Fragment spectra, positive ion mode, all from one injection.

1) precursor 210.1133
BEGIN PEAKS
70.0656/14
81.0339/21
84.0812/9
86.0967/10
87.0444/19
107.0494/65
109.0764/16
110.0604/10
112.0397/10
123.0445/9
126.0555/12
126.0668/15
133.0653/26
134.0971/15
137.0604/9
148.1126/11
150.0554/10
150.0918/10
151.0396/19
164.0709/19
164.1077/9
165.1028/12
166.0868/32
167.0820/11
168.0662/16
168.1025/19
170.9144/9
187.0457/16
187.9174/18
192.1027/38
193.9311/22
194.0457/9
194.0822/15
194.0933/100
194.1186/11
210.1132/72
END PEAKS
Likely formula C11H15NO3 ([M+H]+, ion C11H16NO3+). Estimated probability 0.80. Eluted at 57 s.
Peak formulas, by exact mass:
- 210.1132 C11H16NO3+ (precursor)
- 194.0822 C10H12NO3+
- 192.1027 C11H14NO2+
- 168.1025 C9H14NO2+
- 168.0662 C8H10NO3+
- 166.0868 C9H12NO2+
- 164.1077 C10H14NO+
- 164.0709 C9H10NO2+
- 151.0396 C8H7O3+
- 150.0918 C9H12NO+
- 150.0554 C8H8NO2+
- 148.1126 C10H14N+
- 137.0604 C8H9O2+
- 134.0971 C9H12N+
- 133.0653 C9H9O+
- 126.0555 C6H8NO2+
- 123.0445 C7H7O2+
- 112.0397 C5H6NO2+
- 110.0604 C6H8NO+
- 107.0494 C7H7O+
- 87.0444 C4H7O2+
- 86.0967 C5H12N+
- 84.0812 C5H10N+
- 81.0339 C5H5O+
- 70.0656 C4H8N+

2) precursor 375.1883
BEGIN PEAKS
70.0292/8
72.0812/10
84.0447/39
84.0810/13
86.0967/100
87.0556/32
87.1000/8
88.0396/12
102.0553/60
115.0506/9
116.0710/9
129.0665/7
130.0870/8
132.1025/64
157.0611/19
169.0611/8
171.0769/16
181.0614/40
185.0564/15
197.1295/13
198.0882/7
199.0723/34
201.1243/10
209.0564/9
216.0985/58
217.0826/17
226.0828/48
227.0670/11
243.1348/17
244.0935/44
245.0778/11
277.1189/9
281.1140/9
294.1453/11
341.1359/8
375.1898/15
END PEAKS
Likely formula C15H26N4O7 ([M+H]+, ion C15H27N4O7+). Estimated probability 1.00. Eluted at 56 s.
Peak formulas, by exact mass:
- 375.1898 C15H27N4O7+ (precursor)
- 294.1453 C14H20N3O4+
- 281.1140 C13H17N2O5+
- 277.1189 C14H17N2O4+
- 245.0778 C9H13N2O6+
- 244.0935 C9H14N3O5+
- 243.1348 C11H19N2O4+
- 227.0670 C9H11N2O5+
- 226.0828 C9H12N3O4+
- 217.0826 C8H13N2O5+
- 216.0985 C8H14N3O4+
- 201.1243 C9H17N2O3+
- 199.0723 C8H11N2O4+
- 198.0882 C8H12N3O3+
- 197.1295 C10H17N2O2+
- 185.0564 C7H9N2O4+
- 181.0614 C8H9N2O3+
- 171.0769 C7H11N2O3+
- 169.0611 C7H9N2O3+
- 157.0611 C6H9N2O3+
- 132.1025 C6H14NO2+
- 130.0870 C6H12NO2+
- 129.0665 C5H9N2O2+
- 116.0710 C5H10NO2+
- 115.0506 C4H7N2O2+
- 102.0553 C4H8NO2+
- 88.0396 C3H6NO2+
- 87.0556 C3H7N2O+
- 86.0967 C5H12N+
- 84.0810 C5H10N+
- 84.0447 C4H6NO+
- 72.0812 C4H10N+
- 70.0292 C3H4NO+
Structure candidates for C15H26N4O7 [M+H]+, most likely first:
- Asn-Glu-Ile, CCC(C)C(NC(=O)C(CCC(=O)O)NC(=O)C(N)CC(N)=O)C(=O)O, p=0.09
- Asn-Glu-Leu, CC(C)CC(NC(=O)C(CCC(=O)O)NC(=O)C(N)CC(N)=O)C(=O)O, p=0.06
- not listed, p=0.85

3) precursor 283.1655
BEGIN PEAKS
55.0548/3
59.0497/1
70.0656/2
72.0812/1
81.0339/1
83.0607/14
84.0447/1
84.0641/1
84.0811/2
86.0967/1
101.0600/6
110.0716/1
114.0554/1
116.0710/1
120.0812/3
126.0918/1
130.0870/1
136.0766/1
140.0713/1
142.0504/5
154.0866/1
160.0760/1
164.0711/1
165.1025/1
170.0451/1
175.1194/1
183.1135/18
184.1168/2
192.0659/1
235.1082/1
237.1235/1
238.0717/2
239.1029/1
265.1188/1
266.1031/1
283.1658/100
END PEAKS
Likely formula C14H22N2O4 ([M+H]+, ion C14H23N2O4+). A better scan would help confirm this. Estimated probability 0.74. Eluted at 62 s.
Peak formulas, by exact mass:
- 283.1658 C14H23N2O4+ (precursor)
- 183.1135 C9H15N2O2+
- 165.1025 C9H13N2O+
- 154.0866 C8H12NO2+
- 142.0504 C6H8NO3+
- 140.0713 C7H10NO2+
- 126.0918 C7H12NO+
- 120.0812 C8H10N+
- 114.0554 C5H8NO2+
- 101.0600 C5H9O2+
- 86.0967 C5H12N+
- 84.0811 C5H10N+
- 83.0607 C4H7N2+
- 81.0339 C5H5O+
- 70.0656 C4H8N+
- 55.0548 C4H7+

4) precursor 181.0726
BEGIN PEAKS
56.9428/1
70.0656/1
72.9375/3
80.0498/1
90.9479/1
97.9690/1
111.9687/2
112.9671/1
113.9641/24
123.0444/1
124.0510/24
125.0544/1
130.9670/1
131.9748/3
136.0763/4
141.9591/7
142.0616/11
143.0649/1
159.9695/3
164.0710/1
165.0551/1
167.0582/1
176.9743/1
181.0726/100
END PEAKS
Composition C7H9N4O2+; not identified further. Eluted at 60 s.

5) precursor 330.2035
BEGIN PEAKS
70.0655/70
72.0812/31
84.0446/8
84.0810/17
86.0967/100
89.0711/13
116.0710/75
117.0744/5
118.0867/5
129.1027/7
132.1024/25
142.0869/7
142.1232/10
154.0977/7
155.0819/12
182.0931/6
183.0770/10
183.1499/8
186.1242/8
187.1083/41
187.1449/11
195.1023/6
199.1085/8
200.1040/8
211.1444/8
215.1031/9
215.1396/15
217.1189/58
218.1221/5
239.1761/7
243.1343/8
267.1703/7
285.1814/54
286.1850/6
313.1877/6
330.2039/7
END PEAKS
Tentatively Ile-Thr-Pro, CCC(C)C(N)C(=O)NC(C(=O)N1CCCC1C(=O)O)C(C)O or a related isomer (C15H27N3O5, [M+H]+). Class: Carboxylic acids and derivatives. Estimated probability 0.51. Eluted at 58 s.
Peak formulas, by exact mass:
- 330.2039 C15H28N3O5+ (precursor)
- 285.1814 C14H25N2O4+
- 267.1703 C14H23N2O3+
- 243.1343 C11H19N2O4+
- 239.1761 C13H23N2O2+
- 217.1189 C9H17N2O4+
- 215.1396 C10H19N2O3+
- 215.1031 C9H15N2O4+
- 211.1444 C11H19N2O2+
- 200.1040 C8H14N3O3+
- 199.1085 C9H15N2O3+
- 195.1023 C11H15O3+
- 187.1449 C9H19N2O2+
- 187.1083 C8H15N2O3+
- 186.1242 C8H16N3O2+
- 183.1499 C10H19N2O+
- 183.0770 C8H11N2O3+
- 182.0931 C8H12N3O2+
- 155.0819 C7H11N2O2+
- 154.0977 C7H12N3O+
- 142.1232 C8H16NO+
- 142.0869 C7H12NO2+
- 132.1024 C6H14NO2+
- 129.1027 C6H13N2O+
- 118.0867 C5H12NO2+
- 116.0710 C5H10NO2+
- 89.0711 C3H9N2O+
- 86.0967 C5H12N+
- 84.0810 C5H10N+
- 84.0446 C4H6NO+
- 72.0812 C4H10N+
- 70.0655 C4H8N+
Structure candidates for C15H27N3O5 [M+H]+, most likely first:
- Ile-Thr-Pro, CCC(C)C(N)C(=O)NC(C(=O)N1CCCC1C(=O)O)C(C)O, p=0.09
- Leu-Thr-Pro, CC(C)CC(N)C(=O)NC(C(=O)N1CCCC1C(=O)O)C(C)O, p=0.07
- not listed, p=0.84

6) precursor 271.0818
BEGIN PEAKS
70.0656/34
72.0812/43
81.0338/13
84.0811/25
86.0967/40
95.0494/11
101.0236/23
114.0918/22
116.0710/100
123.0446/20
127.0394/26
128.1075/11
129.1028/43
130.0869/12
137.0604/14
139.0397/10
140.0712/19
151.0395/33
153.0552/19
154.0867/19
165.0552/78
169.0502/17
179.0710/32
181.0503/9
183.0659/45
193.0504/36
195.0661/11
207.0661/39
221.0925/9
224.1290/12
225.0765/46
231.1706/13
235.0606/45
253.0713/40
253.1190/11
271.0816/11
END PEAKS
Mass differences fit H2O to 253.0713, 2 H2O to 235.0606, CH2O2 to 225.0765, CH2O2 + H2O to 207.0661. Low-mass fragments fit 169.0502 C8H9O4+, 153.0552 C8H9O3+, 140.0712 C7H10NO2+, 139.0397 C7H7O3+, 137.0604 C8H9O2+, 127.0394 C6H7O3+, 123.0446 C7H7O2+, 116.0710 C5H10NO2+, 101.0236 C4H5O3+, 95.0494 C6H7O+, 84.0811 C5H10N+, 81.0338 C5H5O+, 70.0656 C4H8N+. Possible markers: 84.0811 (lysine or pipecolate immonium), 70.0656 (proline immonium). Eluted at 54 s.

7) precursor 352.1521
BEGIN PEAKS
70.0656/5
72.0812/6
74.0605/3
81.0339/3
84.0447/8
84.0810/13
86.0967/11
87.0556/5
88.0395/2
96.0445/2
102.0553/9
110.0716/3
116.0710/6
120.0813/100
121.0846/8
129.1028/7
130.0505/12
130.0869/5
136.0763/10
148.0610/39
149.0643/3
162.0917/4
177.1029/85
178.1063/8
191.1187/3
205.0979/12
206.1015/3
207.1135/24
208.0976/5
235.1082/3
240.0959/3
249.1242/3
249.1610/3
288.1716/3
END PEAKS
Tentatively Gly-Phe-Glu, NCC(=O)NC(Cc1ccccc1)C(=O)NC(CCC(=O)O)C(=O)O or a related isomer (C16H21N3O6, [M+H]+). Class: Carboxylic acids and derivatives. Estimated probability 0.62. Eluted at 57 s.
Peak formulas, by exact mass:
- 208.0976 C11H14NO3+
- 207.1135 C11H15N2O2+
- 205.0979 C11H13N2O2+
- 177.1029 C10H13N2O+
- 148.0610 C5H10NO4+
- 136.0763 C8H10NO+
- 130.0869 C6H12NO2+
- 130.0505 C5H8NO3+
- 129.1028 C6H13N2O+
- 120.0813 C8H10N+
- 116.0710 C5H10NO2+
- 102.0553 C4H8NO2+
- 87.0556 C3H7N2O+
- 86.0967 C5H12N+
- 84.0810 C5H10N+
- 84.0447 C4H6NO+
- 72.0812 C4H10N+
- 70.0656 C4H8N+
Structure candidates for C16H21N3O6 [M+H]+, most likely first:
- Gly-Phe-Glu, NCC(=O)NC(Cc1ccccc1)C(=O)NC(CCC(=O)O)C(=O)O, p=0.62
- Phe-Gly-Glu, NC(Cc1ccccc1)C(=O)NCC(=O)NC(CCC(=O)O)C(=O)O, p=0.03
- not listed, p=0.35

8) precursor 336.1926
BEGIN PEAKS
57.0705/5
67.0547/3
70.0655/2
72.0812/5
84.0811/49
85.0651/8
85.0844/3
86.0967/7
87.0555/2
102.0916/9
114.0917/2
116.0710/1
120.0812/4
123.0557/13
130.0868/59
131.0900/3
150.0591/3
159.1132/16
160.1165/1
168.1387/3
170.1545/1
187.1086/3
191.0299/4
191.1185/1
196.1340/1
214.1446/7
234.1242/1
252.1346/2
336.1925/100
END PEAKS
Likely formula C17H25N3O4 ([M+H]+, ion C17H26N3O4+). Estimated probability 0.73. Eluted at 54 s.
Peak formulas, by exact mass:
- 336.1925 C17H26N3O4+ (precursor)
- 252.1346 C12H18N3O3+
- 214.1446 C11H20NO3+
- 187.1086 C8H15N2O3+
- 168.1387 C10H18NO+
- 159.1132 C7H15N2O2+
- 130.0868 C6H12NO2+
- 123.0557 C6H7N2O+
- 120.0812 C8H10N+
- 102.0916 C5H12NO+
- 86.0967 C5H12N+
- 85.0651 C5H9O+
- 84.0811 C5H10N+
- 72.0812 C4H10N+
- 67.0547 C5H7+
- 57.0705 C4H9+

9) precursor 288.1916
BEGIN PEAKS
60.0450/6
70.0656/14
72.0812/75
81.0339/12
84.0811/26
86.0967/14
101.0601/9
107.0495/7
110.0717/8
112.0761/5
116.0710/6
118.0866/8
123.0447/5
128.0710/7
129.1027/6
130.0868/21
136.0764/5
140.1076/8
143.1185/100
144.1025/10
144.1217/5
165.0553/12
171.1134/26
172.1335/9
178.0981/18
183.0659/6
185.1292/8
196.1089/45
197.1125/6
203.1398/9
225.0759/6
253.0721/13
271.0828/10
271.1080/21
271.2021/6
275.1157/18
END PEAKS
Low-mass fragments fit 172.1335 C9H18NO2+, 171.1134 C8H15N2O2+, 144.1025 C7H14NO2+, 143.1185 C7H15N2O+, 140.1076 C8H14NO+, 130.0868 C6H12NO2+, 129.1027 C6H13N2O+, 128.0710 C6H10NO2+, 118.0866 C5H12NO2+, 116.0710 C5H10NO2+, 112.0761 C6H10NO+, 110.0717 C5H8N3+, 101.0601 C5H9O2+, 86.0967 C5H12N+, 84.0811 C5H10N+, 81.0339 C5H5O+, 72.0812 C4H10N+, 70.0656 C4H8N+, 60.0450 C2H6NO+. Possible markers: 84.0811 (lysine or pipecolate immonium). Eluted at 59 s.

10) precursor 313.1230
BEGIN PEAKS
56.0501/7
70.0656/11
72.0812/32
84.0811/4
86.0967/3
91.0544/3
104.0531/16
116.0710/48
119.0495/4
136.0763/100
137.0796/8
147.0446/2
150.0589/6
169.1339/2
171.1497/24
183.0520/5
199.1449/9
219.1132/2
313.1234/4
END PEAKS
[M+H]+ of C14H20N2O4S; probably Tyr-Met, CSCCC(NC(=O)C(N)Cc1ccc(O)cc1)C(=O)O or a near isomer. Class: Carboxylic acids and derivatives. Estimated probability 0.72. Eluted at 57 s.
Peak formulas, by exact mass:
- 313.1234 C14H21N2O4S+ (precursor)
- 199.1449 C10H19N2O2+
- 150.0589 C5H12NO2S+
- 136.0763 C8H10NO+
- 119.0495 C8H7O+
- 116.0710 C5H10NO2+
- 104.0531 C4H10NS+
- 84.0811 C5H10N+
- 72.0812 C4H10N+
- 70.0656 C4H8N+
- 56.0501 C3H6N+
Structure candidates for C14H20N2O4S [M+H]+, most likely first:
- Tyr-Met, CSCCC(NC(=O)C(N)Cc1ccc(O)cc1)C(=O)O, p=0.72
- Methionyl-tyrosine, CSCCC(N)C(=O)NC(Cc1ccc(O)cc1)C(=O)O, p=0.05
- not listed, p=0.23

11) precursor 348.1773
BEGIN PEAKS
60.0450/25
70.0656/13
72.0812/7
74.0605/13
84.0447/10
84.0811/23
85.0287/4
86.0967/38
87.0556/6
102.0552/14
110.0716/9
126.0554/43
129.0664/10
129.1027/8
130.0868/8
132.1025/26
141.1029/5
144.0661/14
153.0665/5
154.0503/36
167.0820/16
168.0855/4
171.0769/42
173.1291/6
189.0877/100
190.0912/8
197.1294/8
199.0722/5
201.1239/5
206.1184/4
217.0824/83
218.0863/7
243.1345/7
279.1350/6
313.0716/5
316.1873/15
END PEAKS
Tentatively Ser-Glu-Ile, CCC(C)C(NC(=O)C(CCC(=O)O)NC(=O)C(N)CO)C(=O)O or a related isomer (C14H25N3O7, [M+H]+). Estimated probability 0.52. Eluted at 54 s.
Peak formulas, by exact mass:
- 243.1345 C11H19N2O4+
- 217.0824 C8H13N2O5+
- 206.1184 C12H16NO2+
- 201.1239 C9H17N2O3+
- 199.0722 C8H11N2O4+
- 197.1294 C10H17N2O2+
- 189.0877 C7H13N2O4+
- 173.1291 C8H17N2O2+
- 171.0769 C7H11N2O3+
- 167.0820 C8H11N2O2+
- 154.0503 C7H8NO3+
- 153.0665 C7H9N2O2+
- 144.0661 C6H10NO3+
- 141.1029 C7H13N2O+
- 132.1025 C6H14NO2+
- 130.0868 C6H12NO2+
- 129.1027 C6H13N2O+
- 129.0664 C5H9N2O2+
- 126.0554 C6H8NO2+
- 110.0716 C5H8N3+
- 102.0552 C4H8NO2+
- 87.0556 C3H7N2O+
- 86.0967 C5H12N+
- 85.0287 C4H5O2+
- 84.0811 C5H10N+
- 84.0447 C4H6NO+
- 74.0605 C3H8NO+
- 72.0812 C4H10N+
- 70.0656 C4H8N+
- 60.0450 C2H6NO+
Structure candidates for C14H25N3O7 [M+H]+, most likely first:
- Ser-Glu-Leu, CC(C)CC(NC(=O)C(CCC(=O)O)NC(=O)C(N)CO)C(=O)O, p=0.24
- Ser-Glu-Ile, CCC(C)C(NC(=O)C(CCC(=O)O)NC(=O)C(N)CO)C(=O)O, p=0.07
- not listed, p=0.69

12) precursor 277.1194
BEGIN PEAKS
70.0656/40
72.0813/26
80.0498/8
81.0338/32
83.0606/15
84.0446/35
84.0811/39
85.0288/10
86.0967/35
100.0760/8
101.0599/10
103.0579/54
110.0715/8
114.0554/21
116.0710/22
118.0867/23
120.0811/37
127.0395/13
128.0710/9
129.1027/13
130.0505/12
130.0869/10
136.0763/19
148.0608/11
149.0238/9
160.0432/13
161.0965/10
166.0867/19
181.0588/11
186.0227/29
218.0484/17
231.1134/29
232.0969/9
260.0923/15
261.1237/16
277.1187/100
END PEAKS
Ion formula probably C14H17N2O4+. A better scan would help confirm this. Estimated probability 0.78. Eluted at 56 s.
Peak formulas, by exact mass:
- 277.1187 C14H17N2O4+ (precursor)
- 260.0923 C14H14NO4+
- 232.0969 C13H14NO3+
- 231.1134 C13H15N2O2+
- 166.0867 C9H12NO2+
- 161.0965 C11H13O+
- 149.0238 C8H5O3+
- 148.0608 C5H10NO4+
- 136.0763 C8H10NO+
- 130.0869 C6H12NO2+
- 130.0505 C5H8NO3+
- 129.1027 C6H13N2O+
- 128.0710 C6H10NO2+
- 127.0395 C6H7O3+
- 120.0811 C8H10N+
- 118.0867 C5H12NO2+
- 116.0710 C5H10NO2+
- 114.0554 C5H8NO2+
- 101.0599 C5H9O2+
- 100.0760 C5H10NO+
- 86.0967 C5H12N+
- 85.0288 C4H5O2+
- 84.0811 C5H10N+
- 84.0446 C4H6NO+
- 83.0606 C4H7N2+
- 81.0338 C5H5O+
- 80.0498 C5H6N+
- 72.0813 C4H10N+
- 70.0656 C4H8N+

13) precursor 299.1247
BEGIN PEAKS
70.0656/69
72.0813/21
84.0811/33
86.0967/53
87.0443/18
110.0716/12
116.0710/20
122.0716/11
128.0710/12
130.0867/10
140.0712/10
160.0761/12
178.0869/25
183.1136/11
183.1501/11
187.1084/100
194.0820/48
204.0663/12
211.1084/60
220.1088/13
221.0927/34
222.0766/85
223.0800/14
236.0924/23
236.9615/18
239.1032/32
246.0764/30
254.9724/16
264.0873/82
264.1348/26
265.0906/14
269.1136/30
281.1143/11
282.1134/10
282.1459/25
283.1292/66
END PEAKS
Ion formula probably C13H19N2O6+. A better scan would help confirm this. Estimated probability 0.76. Eluted at 55 s.
Peak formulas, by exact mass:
- 281.1143 C13H17N2O5+
- 269.1136 C12H17N2O5+
- 264.0873 C13H14NO5+
- 246.0764 C13H12NO4+
- 239.1032 C11H15N2O4+
- 236.0924 C12H14NO4+
- 222.0766 C11H12NO4+
- 221.0927 C11H13N2O3+
- 211.1084 C10H15N2O3+
- 204.0663 C11H10NO3+
- 194.0820 C10H12NO3+
- 187.1084 C8H15N2O3+
- 183.1501 C10H19N2O+
- 183.1136 C9H15N2O2+
- 178.0869 C10H12NO2+
- 160.0761 C10H10NO+
- 140.0712 C7H10NO2+
- 130.0867 C6H12NO2+
- 128.0710 C6H10NO2+
- 116.0710 C5H10NO2+
- 87.0443 C4H7O2+
- 86.0967 C5H12N+
- 84.0811 C5H10N+
- 72.0813 C4H10N+
- 70.0656 C4H8N+

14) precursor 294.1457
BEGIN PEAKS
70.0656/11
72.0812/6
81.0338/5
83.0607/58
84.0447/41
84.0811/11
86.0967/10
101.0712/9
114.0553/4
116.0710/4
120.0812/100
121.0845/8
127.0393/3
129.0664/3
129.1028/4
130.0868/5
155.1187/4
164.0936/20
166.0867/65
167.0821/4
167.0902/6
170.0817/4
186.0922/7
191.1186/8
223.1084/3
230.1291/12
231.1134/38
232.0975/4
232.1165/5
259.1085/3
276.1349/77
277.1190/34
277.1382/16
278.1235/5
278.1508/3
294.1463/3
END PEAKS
Tentatively Gln-Phe, NC(=O)CCC(N)C(=O)NC(Cc1ccccc1)C(=O)O or a related isomer (C14H19N3O4, [M+H]+). Class: Carboxylic acids and derivatives. Estimated probability 0.67. Eluted at 57 s.
Peak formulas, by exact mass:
- 294.1463 C14H20N3O4+ (precursor)
- 277.1190 C14H17N2O4+
- 276.1349 C14H18N3O3+
- 232.0975 C13H14NO3+
- 231.1134 C13H15N2O2+
- 230.1291 C13H16N3O+
- 191.1186 C11H15N2O+
- 186.0922 C12H12NO+
- 167.0821 C8H11N2O2+
- 166.0867 C9H12NO2+
- 155.1187 C8H15N2O+
- 130.0868 C6H12NO2+
- 129.1028 C6H13N2O+
- 120.0812 C8H10N+
- 101.0712 C4H9N2O+
- 86.0967 C5H12N+
- 84.0811 C5H10N+
- 84.0447 C4H6NO+
- 83.0607 C4H7N2+
- 81.0338 C5H5O+
- 72.0812 C4H10N+
- 70.0656 C4H8N+
Structure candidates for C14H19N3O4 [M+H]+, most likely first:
- Gln-Phe, NC(=O)CCC(N)C(=O)NC(Cc1ccccc1)C(=O)O, p=0.67
- not listed, p=0.33

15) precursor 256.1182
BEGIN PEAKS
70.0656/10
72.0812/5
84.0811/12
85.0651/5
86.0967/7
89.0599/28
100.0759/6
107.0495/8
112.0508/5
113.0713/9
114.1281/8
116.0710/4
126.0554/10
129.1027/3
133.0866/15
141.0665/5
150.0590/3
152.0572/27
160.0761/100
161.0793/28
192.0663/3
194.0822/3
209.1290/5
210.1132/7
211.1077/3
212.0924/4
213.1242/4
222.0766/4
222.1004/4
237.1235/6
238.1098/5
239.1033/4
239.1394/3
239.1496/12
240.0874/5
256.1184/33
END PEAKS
Tentative formulas, best first: C12H18NO5+ 0.78. If right, neutral C12H17NO5, [M+H]+. If C12H18NO5+: assigned ions: 240.0874 C11H14NO5+, 222.0766 C11H12NO4+, 210.1132 C11H16NO3+, 160.0761 C10H10NO+, 133.0866 C6H13O3+, 126.0554 C6H8NO2+, 107.0495 C7H7O+, 100.0759 C5H10NO+, 89.0599 C4H9O2+, 86.0967 C5H12N+, 85.0651 C5H9O+, 84.0811 C5H10N+, 72.0812 C4H10N+, 70.0656 C4H8N+. Eluted at 55 s.

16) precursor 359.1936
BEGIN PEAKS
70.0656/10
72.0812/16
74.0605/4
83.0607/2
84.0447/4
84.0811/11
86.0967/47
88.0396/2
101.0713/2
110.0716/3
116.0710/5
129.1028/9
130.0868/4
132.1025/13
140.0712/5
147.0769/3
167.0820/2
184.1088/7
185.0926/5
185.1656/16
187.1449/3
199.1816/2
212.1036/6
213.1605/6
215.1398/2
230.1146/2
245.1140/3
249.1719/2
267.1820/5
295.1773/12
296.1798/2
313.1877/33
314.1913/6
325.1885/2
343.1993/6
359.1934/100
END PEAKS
Ion formula probably C15H27N4O6+. A better scan would help confirm this. Estimated probability 0.67. Eluted at 54 s.
Peak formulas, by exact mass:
- 359.1934 C15H27N4O6+ (precursor)
- 313.1877 C14H25N4O4+
- 295.1773 C14H23N4O3+
- 249.1719 C13H21N4O+
- 245.1140 C10H17N2O5+
- 230.1146 C9H16N3O4+
- 213.1605 C11H21N2O2+
- 212.1036 C9H14N3O3+
- 199.1816 C11H23N2O+
- 187.1449 C9H19N2O2+
- 185.1656 C10H21N2O+
- 185.0926 C8H13N2O3+
- 184.1088 C8H14N3O2+
- 167.0820 C8H11N2O2+
- 147.0769 C5H11N2O3+
- 140.0712 C7H10NO2+
- 132.1025 C6H14NO2+
- 130.0868 C6H12NO2+
- 129.1028 C6H13N2O+
- 116.0710 C5H10NO2+
- 110.0716 C5H8N3+
- 86.0967 C5H12N+
- 84.0811 C5H10N+
- 84.0447 C4H6NO+
- 83.0607 C4H7N2+
- 74.0605 C3H8NO+
- 72.0812 C4H10N+
- 70.0656 C4H8N+

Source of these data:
Species: Homo sapiens
Acquired on: Q Exactive
Study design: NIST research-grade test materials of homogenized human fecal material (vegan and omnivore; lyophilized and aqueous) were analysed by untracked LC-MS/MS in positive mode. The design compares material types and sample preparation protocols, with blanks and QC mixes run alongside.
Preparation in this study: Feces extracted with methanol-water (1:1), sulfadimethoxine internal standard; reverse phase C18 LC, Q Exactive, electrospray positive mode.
Material form: lyophilized
Extract: methanol-water (1:1)
Material: feces
Method: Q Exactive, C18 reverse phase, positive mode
Treatment: omnivore diet
Title: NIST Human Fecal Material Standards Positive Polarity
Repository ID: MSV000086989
